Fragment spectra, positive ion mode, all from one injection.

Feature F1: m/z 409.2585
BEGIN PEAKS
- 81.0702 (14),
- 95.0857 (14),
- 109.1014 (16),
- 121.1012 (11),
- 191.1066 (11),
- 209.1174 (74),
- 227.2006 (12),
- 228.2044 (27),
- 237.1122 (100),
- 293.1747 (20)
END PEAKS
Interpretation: C23H37O6+; most likely C23H36O6 as [M+H]+. No structure assigned. Retention 10.6 min.
Assigned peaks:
293.1747 C17H25O4+
237.1122 C13H17O4+
227.2006 C14H27O2+
209.1174 C12H17O3+
191.1066 C12H15O2+
121.1012 C9H13+
109.1014 C8H13+
95.0857 C7H11+
81.0702 C6H9+

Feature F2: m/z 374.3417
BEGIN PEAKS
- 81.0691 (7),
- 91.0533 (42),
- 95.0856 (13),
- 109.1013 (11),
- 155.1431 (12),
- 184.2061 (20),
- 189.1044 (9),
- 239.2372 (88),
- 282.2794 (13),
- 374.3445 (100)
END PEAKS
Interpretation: Low-mass fragments fit 155.1431 C10H19O+, 109.1013 C8H13+, 95.0856 C7H11+. Retention 10.8 min.

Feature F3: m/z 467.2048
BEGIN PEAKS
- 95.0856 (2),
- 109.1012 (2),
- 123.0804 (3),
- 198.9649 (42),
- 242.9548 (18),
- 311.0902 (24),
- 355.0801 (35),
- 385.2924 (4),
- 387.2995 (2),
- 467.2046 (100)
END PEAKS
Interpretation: Low-mass fragments fit 123.0804 C8H11O+, 95.0856 C7H11+. Retention 10.5 min.

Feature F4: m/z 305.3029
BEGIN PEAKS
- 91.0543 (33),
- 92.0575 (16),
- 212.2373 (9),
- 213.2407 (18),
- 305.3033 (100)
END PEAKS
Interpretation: Composition C21H38N+; not identified further. Likely class: Benzene and substituted derivatives. What was isolated is the M+1 isotope of that ion. Retention 10.4 min.

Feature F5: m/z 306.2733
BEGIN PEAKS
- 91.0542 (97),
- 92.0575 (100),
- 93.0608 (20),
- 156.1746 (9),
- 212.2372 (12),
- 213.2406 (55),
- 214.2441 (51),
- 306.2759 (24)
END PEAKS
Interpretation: Low-mass fragments fit 156.1746 C10H22N+, 91.0542 C7H7+. Often a marker: 91.0542 (benzyl or tropylium); isomers are possible. Retention 10.3 min.

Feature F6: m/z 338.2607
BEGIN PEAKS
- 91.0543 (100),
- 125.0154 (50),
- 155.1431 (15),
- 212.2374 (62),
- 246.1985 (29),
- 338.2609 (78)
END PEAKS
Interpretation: C21H37ClN+; most likely C21H37ClN as [M]+. No structure assigned. Likely class: Benzene and substituted derivatives. Retention 10.5 min.
Structure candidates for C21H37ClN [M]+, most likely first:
benzyl-(chloromethyl)-dodecyl-methylazanium, CCCCCCCCCCCC[N+](C)(CCl)Cc1ccccc1 0.30
[chloro(phenyl)methyl]-dodecyl-dimethylazanium, CCCCCCCCCCCC[N+](C)(C)C(Cl)c1ccccc1 0.30
not listed 0.40
Assigned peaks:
338.2609 C21H37ClN+ precursor
246.1985 C14H29ClN+ (C7H8 lost)
212.2374 C14H30N+
125.0154 C7H6Cl+
91.0543 C7H7+

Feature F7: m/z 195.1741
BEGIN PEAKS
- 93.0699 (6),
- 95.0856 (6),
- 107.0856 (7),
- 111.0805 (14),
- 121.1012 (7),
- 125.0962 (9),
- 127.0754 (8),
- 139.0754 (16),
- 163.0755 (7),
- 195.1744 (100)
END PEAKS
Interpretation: C13H23O+; most likely C13H22O as [M+H]+. No structure assigned. Retention 10.4 min.
Assigned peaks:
195.1744 C13H23O+ precursor
125.0962 C8H13O+ (C5H10 lost)
121.1012 C9H13+ (C4H10O lost)
111.0805 C7H11O+ (C6H12 lost)
107.0856 C8H11+ (C5H12O lost)
95.0856 C7H11+
93.0699 C7H9+

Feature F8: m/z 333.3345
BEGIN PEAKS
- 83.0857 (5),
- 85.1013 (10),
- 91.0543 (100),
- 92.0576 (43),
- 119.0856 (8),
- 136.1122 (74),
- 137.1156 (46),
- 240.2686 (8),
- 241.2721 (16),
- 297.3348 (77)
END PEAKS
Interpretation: Tentatively Benzyl-dimethyl-tetradecylammonium, CCCCCCCCCCCCCC[N+](C)(C)Cc1ccccc1 or a related isomer (C23H42N, [M]+). Likely class: Benzene and substituted derivatives. What was isolated is the M+1 isotope of that ion. Retention 10.8 min.

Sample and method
Source given for the study: environmental samples
Instrument: Q Exactive
Run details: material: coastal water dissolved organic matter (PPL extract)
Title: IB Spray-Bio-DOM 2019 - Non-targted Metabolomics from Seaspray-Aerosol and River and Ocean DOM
